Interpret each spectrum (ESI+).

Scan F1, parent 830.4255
  86.0965 <1.000> (C5H12N+)
  201.1233 <0.491> (C9H17N2O3+)
  229.1180 <0.273> (C10H17N2O4+)
  183.1126 <0.261> (C9H15N2O2+)
  228.1344 <0.217> (C10H18N3O3+)
  84.0807 <0.176> (C5H10N+)
  244.0920 <0.171> (C9H14N3O5+)
  226.0822 <0.165> (C9H12N3O4+)
  72.0810 <0.155> (C4H10N+)
  211.1070 <0.146> (C10H15N2O3+)
  102.0549 <0.131> (C4H8NO2+)
  87.0554 <0.124> (C3H7N2O+)
  84.0443 <0.108> (C4H6NO+)
  70.0654 <0.106> (C4H8N+)
  129.1020 <0.087> (C6H13N2O+)
  357.1777 <0.075>
  200.1394 <0.065> (C9H18N3O2+)
  199.0713 <0.062> (C8H11N2O4+)
  70.0291 <0.057> (C3H4NO+)
  246.1444 <0.056> (C10H20N3O4+)
  359.1197 <0.054>
  216.0977 <0.050> (C8H14N3O4+)
  132.1017 <0.048> (C6H14NO2+)
  294.1446 <0.047> (C14H20N3O4+)
  324.1919 <0.045>
  472.2055 <0.044>
  156.1019 <0.043> (C8H14NO2+)
  227.0666 <0.043>
  110.0712 <0.041> (C5H8N3+)
C35H60N9O14+; most likely C35H59N9O14 as [M+H]+. No structure assigned. Confidence 0.81. It comes off at 4.0 min.

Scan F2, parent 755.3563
  70.0654 <1.000> (C4H8N+)
  110.0712 <0.292> (C5H8N3+)
  227.1027 <0.196> (C10H15N2O4+)
  266.1132 <0.132> (C12H16N3O4+)
  84.0444 <0.119> (C4H6NO+)
  324.1545 <0.118> (C15H22N3O5+)
  116.0706 <0.094> (C5H10NO2+)
  195.1130 <0.085> (C10H15N2O2+)
  84.0809 <0.081> (C5H10N+)
  199.1080 <0.072> (C9H15N2O3+)
  102.0548 <0.072> (C4H8NO2+)
  187.0714 <0.065> (C7H11N2O4+)
  129.1021 <0.064> (C6H13N2O+)
  86.0963 <0.057> (C5H12N+)
  155.0814 <0.057> (C7H11N2O2+)
  263.1390 <0.052> (C14H19N2O3+)
  335.1711 <0.047>
  126.0550 <0.045> (C6H8NO2+)
  133.0608 <0.045> (C4H9N2O3+)
  494.2696 <0.044>
C32H51N8O13+; most likely C32H50N8O13 as [M+H]+. No structure assigned. Confidence 0.89. It comes off at 3.5 min.

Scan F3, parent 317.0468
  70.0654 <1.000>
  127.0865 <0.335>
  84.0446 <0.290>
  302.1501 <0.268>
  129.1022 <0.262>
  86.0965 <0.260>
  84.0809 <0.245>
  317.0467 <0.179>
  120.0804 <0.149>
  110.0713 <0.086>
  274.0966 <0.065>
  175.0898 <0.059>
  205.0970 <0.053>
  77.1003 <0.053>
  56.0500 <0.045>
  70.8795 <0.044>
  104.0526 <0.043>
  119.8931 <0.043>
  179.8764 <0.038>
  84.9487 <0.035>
Low-mass fragments fit 110.0713 C5H8N3+, 86.0965 C5H12N+, 84.0809 C5H10N+, 84.0446 C4H6NO+, 70.0654 C4H8N+. Tentative formulas, best first: C11H14ClN4O3S+, score 0.09. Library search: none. It comes off at 3.7 min.

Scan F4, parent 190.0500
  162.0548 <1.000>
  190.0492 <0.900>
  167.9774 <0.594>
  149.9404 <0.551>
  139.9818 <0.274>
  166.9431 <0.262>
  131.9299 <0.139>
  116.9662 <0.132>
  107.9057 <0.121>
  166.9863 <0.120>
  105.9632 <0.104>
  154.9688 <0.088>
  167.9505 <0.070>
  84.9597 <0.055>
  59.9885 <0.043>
[M+H]+ of C10H7NO3; best candidate, uncertain: Kynurenic acid, O=C(O)c1cc(=O)c2ccccc2[nH]1. Some main peaks are unassigned, so the spectrum may be mixed. It comes off at 2.4 min.

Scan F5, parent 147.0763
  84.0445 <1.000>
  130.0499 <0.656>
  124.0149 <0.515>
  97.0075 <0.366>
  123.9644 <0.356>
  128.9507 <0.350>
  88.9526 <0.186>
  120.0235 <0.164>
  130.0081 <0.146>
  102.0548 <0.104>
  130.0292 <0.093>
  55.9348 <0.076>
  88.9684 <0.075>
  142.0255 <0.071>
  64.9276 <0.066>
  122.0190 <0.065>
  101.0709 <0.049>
C5H11N2O3+; most likely C5H10N2O3 as [M+H]+. No structure assigned. It comes off at 3.3 min.

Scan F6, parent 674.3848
  674.3842 <1.000> (C31H53N7NaO8+ (precursor))
  70.0654 <0.636> (C4H8N+)
  86.0965 <0.581> (C5H12N+)
  403.2671 <0.514>
  546.3245 <0.342>
  72.0810 <0.174> (C4H10N+)
  84.0808 <0.169> (C5H10N+)
  629.3633 <0.151> (C30H50N6NaO7+ (CH3NO lost))
  449.2713 <0.144>
  129.1025 <0.124> (C6H13N2O+)
  84.0444 <0.097> (C4H6NO+)
  350.2047 <0.091>
  547.3274 <0.082>
  334.1734 <0.063>
  110.0710 <0.043> (C5H8N3+)
  101.0705 <0.042> (C4H9N2O+)
  404.2711 <0.042>
  104.0527 <0.039>
  203.0844 <0.038>
  657.3577 <0.037> (C31H50N6NaO8+ (NH3 lost))
  56.0499 <0.034> (C3H6N+)
  175.0887 <0.033>
  74.0604 <0.032> (C3H8NO+)
  169.1338 <0.031> (C9H17N2O+)
  102.0548 <0.030> (C4H8NO2+)
  181.0967 <0.028> (C9H13N2O2+)
  171.1133 <0.026> (C8H15N2O2+)
  138.0531 <0.025>
  431.2622 <0.025>
  462.2303 <0.024>
  185.1644 <0.024>
  630.3821 <0.022>
  613.2119 <0.021>
  120.0805 <0.020>
  304.1981 <0.020>
  213.1596 <0.019>
C31H53N7NaO8+; most likely C31H53N7O8 as [M+Na]+. No structure assigned. Confidence 0.89. It comes off at 3.9 min.

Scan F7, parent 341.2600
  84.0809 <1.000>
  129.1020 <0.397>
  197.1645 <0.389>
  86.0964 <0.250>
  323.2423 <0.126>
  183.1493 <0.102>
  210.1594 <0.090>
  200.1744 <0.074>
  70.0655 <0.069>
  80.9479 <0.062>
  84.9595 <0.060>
Low-mass fragments fit 86.0964 C5H12N+, 84.0809 C5H10N+, 70.0655 C4H8N+. Tentative formulas, best first: C22H33N2O+, score 0.25. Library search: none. It comes off at 2.8 min.

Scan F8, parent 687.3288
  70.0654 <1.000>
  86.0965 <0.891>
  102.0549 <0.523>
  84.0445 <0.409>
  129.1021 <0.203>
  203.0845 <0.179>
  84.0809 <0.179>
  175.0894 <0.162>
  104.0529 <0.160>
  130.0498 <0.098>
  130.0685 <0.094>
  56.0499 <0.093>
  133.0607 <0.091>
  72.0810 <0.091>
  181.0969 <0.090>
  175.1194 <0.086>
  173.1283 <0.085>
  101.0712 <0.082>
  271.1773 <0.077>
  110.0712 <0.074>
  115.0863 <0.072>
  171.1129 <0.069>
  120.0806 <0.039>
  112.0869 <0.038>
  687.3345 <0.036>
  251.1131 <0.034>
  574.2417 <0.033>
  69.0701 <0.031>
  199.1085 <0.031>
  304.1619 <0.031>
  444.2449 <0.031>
Low-mass fragments fit 171.1129 C8H15N2O2+, 130.0498 C5H8NO3+, 115.0863 C5H11N2O+, 110.0712 C5H8N3+, 102.0549 C4H8NO2+, 101.0712 C4H9N2O+, 86.0965 C5H12N+, 84.0809 C5H10N+, 84.0445 C4H6NO+, 72.0810 C4H10N+, 70.0654 C4H8N+, 56.0499 C3H6N+. No confident formula. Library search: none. It comes off at 3.9 min.

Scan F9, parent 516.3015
  89.0597 <1.000> (C4H9O2+)
  133.0858 <0.584> (C6H13O3+)
  87.0441 <0.415> (C4H7O2+)
  99.0440 <0.366> (C5H7O2+)
  111.0440 <0.258> (C6H7O2+)
  155.0702 <0.205> (C8H11O3+)
  499.2740 <0.166> (C22H43O12+ (NH3 lost))
  69.0338 <0.150> (C4H5O+)
  70.0654 <0.139>
  83.0492 <0.107> (C5H7O+)
  177.1119 <0.105> (C8H17O4+)
  86.0965 <0.102>
  125.0597 <0.099> (C7H9O2+)
  173.0806 <0.076> (C8H13O4+)
  131.0704 <0.072> (C6H11O3+)
  195.1233 <0.063> (C8H19O5+)
  102.0549 <0.061>
  151.0961 <0.052> (C6H15O4+)
  129.0546 <0.048> (C6H9O3+)
  305.1598 <0.048>
  137.0593 <0.048> (C8H9O2+)
  261.1329 <0.047> (C12H21O6+)
  84.0445 <0.046>
  72.0811 <0.045>
  73.0286 <0.045> (C3H5O2+)
  199.0967 <0.044> (C10H15O4+)
  95.0490 <0.042> (C6H7O+)
  107.0704 <0.040> (C4H11O3+)
  243.1230 <0.040> (C12H19O5+)
  287.1497 <0.040>
  129.1021 <0.039>
  175.0968 <0.034>
  84.0808 <0.032>
Best ion formula, uncertain: C22H46NO12+. Confidence 0.69. It comes off at 4.0 min.
Candidates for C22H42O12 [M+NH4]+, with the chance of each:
  OCCOCCOCCOCCOC1COC2C(OCCOCCOCCOCCO)COC12 0.28
  O=C(CCCCC(=O)OCCOCCOCCOCCO)OCCOCCOCCOCCO 0.06
  OCCOCCOCCOCCOCCOC1COC2C(OCCOCCOCCO)COC12 (in silico) 0.03
  not listed 0.63

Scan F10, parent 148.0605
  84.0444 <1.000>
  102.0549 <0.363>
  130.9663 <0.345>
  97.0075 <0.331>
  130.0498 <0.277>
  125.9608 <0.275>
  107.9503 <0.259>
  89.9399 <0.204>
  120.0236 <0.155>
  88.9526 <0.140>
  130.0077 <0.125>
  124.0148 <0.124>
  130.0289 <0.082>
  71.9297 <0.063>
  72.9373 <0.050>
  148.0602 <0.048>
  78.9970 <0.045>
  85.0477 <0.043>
[M+H]+ of C5H9NO4; best candidate, uncertain: glutamic acid, NC(CCC(=O)O)C(=O)O. It comes off at 3.2 min.

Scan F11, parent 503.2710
  243.1337 <1.000> (C11H19N2O4+)
  86.0965 <0.964> (C5H12N+)
  215.1391 <0.453> (C10H19N2O3+)
  132.1018 <0.291> (C6H14NO2+)
  197.1283 <0.288> (C10H17N2O2+)
  102.0549 <0.166> (C4H8NO2+)
  84.0444 <0.134> (C4H6NO+)
  261.1442 <0.105> (C11H21N2O5+)
  372.1762 <0.092> (C16H26N3O7+)
  244.1370 <0.079>
  70.0654 <0.043> (C4H8N+)
  241.0818 <0.040> (C10H13N2O5+)
  259.0922 <0.040>
  225.1231 <0.034>
[M+H]+ of C22H38N4O9; a weak lead is CC(C)CC(N)C(=O)NC(CCC(=O)O)C(=O)NC(CCC(=O)O)C(=O)NC(CC(C)C)C(=O)O or something close to it. Confidence 0.52. It comes off at 3.8 min.
Candidates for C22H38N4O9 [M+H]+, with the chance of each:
  CC(C)CC(N)C(=O)NC(CCC(=O)O)C(=O)NC(CCC(=O)O)C(=O)NC(CC(C)C)C(=O)O 0.34
  not listed 0.66

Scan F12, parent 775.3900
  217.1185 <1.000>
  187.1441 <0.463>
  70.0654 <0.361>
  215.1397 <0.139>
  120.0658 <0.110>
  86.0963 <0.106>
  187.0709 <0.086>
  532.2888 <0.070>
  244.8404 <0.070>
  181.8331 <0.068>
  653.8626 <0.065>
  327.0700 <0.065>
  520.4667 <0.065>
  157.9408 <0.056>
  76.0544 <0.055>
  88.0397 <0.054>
Low-mass fragments fit 120.0658 C4H10NO3+, 88.0397 C3H6NO2+, 86.0963 C5H12N+, 70.0654 C4H8N+. No confident formula. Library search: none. It comes off at 3.0 min.

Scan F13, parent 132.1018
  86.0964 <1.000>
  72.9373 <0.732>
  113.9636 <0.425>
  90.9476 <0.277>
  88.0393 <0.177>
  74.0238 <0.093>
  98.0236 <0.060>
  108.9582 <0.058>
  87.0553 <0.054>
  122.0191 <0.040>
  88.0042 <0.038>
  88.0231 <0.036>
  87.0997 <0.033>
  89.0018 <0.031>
C6H14NO2+; most likely C6H13NO2 as [M+H]+. No structure assigned. Some main peaks are unassigned, so the spectrum may be mixed. It comes off at 3.5 min.

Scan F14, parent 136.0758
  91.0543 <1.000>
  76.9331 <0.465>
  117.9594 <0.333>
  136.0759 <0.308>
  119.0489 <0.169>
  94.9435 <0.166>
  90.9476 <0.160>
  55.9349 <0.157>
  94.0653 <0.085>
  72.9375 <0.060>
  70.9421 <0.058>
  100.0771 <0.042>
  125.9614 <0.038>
The ion is C8H10NO+. It comes off at 2.6 min.

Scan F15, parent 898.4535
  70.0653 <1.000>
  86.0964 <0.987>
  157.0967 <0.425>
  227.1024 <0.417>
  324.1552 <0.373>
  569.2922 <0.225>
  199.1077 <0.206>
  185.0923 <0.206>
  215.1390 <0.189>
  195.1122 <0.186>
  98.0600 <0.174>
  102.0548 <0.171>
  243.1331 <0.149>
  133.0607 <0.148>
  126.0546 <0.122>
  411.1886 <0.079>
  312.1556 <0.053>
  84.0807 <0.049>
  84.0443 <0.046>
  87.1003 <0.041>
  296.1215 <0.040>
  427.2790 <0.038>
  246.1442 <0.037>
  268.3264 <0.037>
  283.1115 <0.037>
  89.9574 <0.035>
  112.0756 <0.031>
Low-mass fragments fit 102.0548 C4H8NO2+, 98.0600 C5H8NO+, 86.0964 C5H12N+, 70.0653 C4H8N+. No confident formula. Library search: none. It comes off at 3.8 min.

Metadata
Source given for the study: food fermentation metagenome
Instrument: Q Exactive
Preparation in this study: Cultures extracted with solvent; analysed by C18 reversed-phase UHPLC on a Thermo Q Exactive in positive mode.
Sample: method: C18 RP-UHPLC positive, Q Exactive; treatment: monoculture
Dataset: cheese cultures - Jan 2018
